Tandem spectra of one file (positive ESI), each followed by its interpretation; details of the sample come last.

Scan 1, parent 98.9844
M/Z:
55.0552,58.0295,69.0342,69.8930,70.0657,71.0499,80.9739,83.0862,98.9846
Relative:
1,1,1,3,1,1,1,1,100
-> Neutral losses: H2O to 80.9739. Eluted at 13.0 min. Energy setting: 30.

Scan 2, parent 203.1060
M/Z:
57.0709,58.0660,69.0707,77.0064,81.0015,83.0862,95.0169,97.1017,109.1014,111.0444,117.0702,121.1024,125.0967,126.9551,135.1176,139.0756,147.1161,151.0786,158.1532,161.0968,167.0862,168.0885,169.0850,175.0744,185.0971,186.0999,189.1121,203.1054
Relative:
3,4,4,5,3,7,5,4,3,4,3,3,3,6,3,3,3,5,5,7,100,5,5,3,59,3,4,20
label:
-,-,C5H9+,-,-,C6H11+,-,-,-,-,-,-,-,-,-,-,-,-,-,C11H13O+ (C2H2O lost),C13H11+ (2 H2O lost),-,-,-,C13H13O+ (H2O lost),-,-,C13H15O2+ precursor
-> Ion C13H15O2+, likely [M+H]+ of C13H14O2; structure open. Eluted at 13.1 min. Energy setting: 30.

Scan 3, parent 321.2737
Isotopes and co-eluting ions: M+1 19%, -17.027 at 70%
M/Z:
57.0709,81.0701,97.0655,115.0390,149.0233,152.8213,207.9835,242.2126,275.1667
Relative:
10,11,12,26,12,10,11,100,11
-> Candidate ion formulas, none certain: C16H37N2O4+ 0.55. If C16H37N2O4+: fragments: 242.2126 C14H28NO2+, 115.0390 C5H7O3+, 97.0655 C6H9O+, 81.0701 C6H9+, 57.0709 C4H9+. Eluted at 13.3 min. Energy setting: 30.

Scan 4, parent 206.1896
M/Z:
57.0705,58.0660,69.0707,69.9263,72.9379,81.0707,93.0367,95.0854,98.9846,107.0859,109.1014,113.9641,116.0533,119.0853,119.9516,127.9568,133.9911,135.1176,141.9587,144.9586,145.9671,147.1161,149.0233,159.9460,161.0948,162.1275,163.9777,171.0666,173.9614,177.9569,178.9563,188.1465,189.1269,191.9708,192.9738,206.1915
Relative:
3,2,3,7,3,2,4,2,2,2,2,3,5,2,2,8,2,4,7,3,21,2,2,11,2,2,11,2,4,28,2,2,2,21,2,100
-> Small ions: 135.1176 C10H15+, 109.1014 C8H13+, 107.0859 C8H11+, 95.0854 C7H11+, 57.0705 C4H9+. The spectrum may be mixed. Eluted at 13.4 min. Energy setting: 30.

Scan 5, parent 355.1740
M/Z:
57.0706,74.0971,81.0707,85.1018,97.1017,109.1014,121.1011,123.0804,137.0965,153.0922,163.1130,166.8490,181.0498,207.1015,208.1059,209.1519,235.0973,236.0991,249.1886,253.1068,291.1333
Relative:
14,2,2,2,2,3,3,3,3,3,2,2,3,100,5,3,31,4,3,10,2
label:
C4H9+,-,-,-,-,-,-,-,-,-,-,-,-,C12H15O3+,-,-,C13H15O4+,-,-,-,-
-> Ion C18H27O7+, likely [M+H]+ of C18H26O7; structure open. Eluted at 13.4 min. Energy setting: 30.

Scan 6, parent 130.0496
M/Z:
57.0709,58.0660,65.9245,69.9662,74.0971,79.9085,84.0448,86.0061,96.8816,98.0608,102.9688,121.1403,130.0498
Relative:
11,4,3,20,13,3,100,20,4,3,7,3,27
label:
-,C3H8N+ (C2O3 lost),-,-,-,-,C4H6NO+ (CH2O2 lost),-,-,-,-,-,C5H8NO3+ precursor
-> The ion is C5H8NO3+. Eluted at 13.5 min. Energy setting: 30.
Chance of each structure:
- glutamic acid, NC(CCC(=O)O)C(=O)O as [M+H-H2O]+ (30%)
- Pyroglutamic acid, O=C1CCC(C(=O)O)N1 as [M+H]+ (13%)
- 4-hydroxy-2,3-dihydro-1H-pyrrole-2-carboxylic acid, O=C(O)C1CC(O)=CN1 as [M+H]+ (10%)
- 3,4-dihydro-2H-1,4-oxazine-3-carboxylic acid, O=C(O)C1COC=CN1 as [M+H]+ (7%)
- other (40%)

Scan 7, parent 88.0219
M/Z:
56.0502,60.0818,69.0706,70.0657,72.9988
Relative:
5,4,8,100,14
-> No annotation. Eluted at 13.5 min. Energy setting: 30.

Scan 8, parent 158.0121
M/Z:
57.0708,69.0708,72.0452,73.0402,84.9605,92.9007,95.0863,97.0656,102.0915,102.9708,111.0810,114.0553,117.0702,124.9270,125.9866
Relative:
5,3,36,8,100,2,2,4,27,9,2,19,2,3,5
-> No confident match or formula. The spectrum may be mixed. Eluted at 13.5 min. Energy setting: 30.

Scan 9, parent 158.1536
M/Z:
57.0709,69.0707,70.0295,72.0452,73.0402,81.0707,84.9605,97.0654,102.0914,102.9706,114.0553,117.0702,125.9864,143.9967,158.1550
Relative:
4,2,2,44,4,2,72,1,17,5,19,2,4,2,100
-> Ion C9H20NO+, likely [M+H]+ of C9H19NO; structure open. Eluted at 13.6 min. Energy setting: 30.

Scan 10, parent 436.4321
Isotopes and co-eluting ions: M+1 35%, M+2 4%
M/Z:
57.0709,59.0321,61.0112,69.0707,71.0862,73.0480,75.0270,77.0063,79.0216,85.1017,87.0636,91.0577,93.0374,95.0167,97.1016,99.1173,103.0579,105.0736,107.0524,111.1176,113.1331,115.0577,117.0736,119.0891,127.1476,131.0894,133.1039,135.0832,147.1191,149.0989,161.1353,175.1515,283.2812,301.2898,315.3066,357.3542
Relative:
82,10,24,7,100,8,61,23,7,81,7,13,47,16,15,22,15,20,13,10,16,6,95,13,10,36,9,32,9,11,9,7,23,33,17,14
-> Small ions: 113.1331 C8H17+, 111.1176 C8H15+, 99.1173 C7H15+, 97.1016 C7H13+, 85.1017 C6H13+, 71.0862 C5H11+. Eluted at 13.8 min. Energy setting: 30.

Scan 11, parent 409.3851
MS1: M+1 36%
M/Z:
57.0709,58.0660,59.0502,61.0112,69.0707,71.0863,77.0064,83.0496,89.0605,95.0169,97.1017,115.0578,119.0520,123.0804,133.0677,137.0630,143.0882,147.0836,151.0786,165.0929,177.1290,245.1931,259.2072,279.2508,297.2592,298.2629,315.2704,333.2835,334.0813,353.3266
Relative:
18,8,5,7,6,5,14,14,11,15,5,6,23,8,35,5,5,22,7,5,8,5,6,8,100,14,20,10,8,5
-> Small ions: 123.0804 C8H11O+, 89.0605 C4H9O2+, 83.0496 C5H7O+. Eluted at 13.9 min. Energy setting: 30.

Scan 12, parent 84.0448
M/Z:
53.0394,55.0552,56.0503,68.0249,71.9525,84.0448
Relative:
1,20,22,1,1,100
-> Neutral losses: CO to 56.0503. Small ions: 68.0249 C2H2N3+. Eluted at 13.9 min. Energy setting: 30.

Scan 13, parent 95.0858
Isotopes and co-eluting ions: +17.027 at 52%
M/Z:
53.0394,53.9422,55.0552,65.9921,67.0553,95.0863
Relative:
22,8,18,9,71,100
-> Neutral losses: C2H4 to 67.0553, C3H6 to 53.0394. Eluted at 13.9 min. Energy setting: 30.

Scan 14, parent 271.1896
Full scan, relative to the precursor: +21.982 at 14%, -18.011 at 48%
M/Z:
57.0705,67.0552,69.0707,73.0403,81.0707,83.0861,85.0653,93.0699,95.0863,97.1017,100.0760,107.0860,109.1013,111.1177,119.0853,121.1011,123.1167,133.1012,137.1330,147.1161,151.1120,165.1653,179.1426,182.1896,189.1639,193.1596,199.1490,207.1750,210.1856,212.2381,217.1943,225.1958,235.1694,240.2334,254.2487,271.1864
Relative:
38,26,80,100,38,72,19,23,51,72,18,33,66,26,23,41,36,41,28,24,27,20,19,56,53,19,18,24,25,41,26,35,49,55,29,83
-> Neutral losses: 2 H2O to 235.1694, CH2O2 + H2O to 207.1750. Small ions: 151.1120 C10H15O+, 137.1330 C10H17+, 121.1011 C9H13+, 111.1177 C8H15+, 109.1013 C8H13+, 107.0860 C8H11+, 97.1017 C7H13+, 95.0863 C7H11+, 93.0699 C7H9+, 85.0653 C5H9O+, 83.0861 C6H11+, 57.0705 C4H9+. Eluted at 14.1 min. Energy setting: 30.

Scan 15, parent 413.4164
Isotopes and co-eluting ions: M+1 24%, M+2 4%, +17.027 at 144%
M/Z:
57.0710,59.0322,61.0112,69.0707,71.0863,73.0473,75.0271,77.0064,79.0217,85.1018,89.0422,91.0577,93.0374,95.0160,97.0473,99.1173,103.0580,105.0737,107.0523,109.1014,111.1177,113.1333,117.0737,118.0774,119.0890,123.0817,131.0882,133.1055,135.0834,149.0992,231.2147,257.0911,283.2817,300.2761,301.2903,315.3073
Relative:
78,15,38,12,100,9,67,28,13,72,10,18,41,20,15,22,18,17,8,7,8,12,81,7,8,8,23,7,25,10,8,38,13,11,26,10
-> Small ions: 113.1333 C8H17+, 111.1177 C8H15+, 109.1014 C8H13+, 99.1173 C7H15+, 85.1018 C6H13+, 71.0863 C5H11+. Eluted at 14.2 min. Energy setting: 30.

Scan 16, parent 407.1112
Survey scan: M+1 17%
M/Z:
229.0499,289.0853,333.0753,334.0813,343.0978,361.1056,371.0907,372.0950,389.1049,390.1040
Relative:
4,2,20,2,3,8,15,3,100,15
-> Ion C23H19O7+, likely [M+H]+ of C23H18O7; structure open. Eluted at 14.2 min. Energy setting: 30.

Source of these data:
Organism or sample type: Homo sapiens
Mass spectrometer: Agilent 6545 QTOF
Sample: genotype: KDM2B knockdown (shKDM2B); strain: MDA-MB-231; extract: 80% methanol; material: breast cancer cells; chromatography: Reversed phase; Agilent InfityLab Poroshell 120 SB-C18 (100 x 2.1mm, 2.7um)
Title: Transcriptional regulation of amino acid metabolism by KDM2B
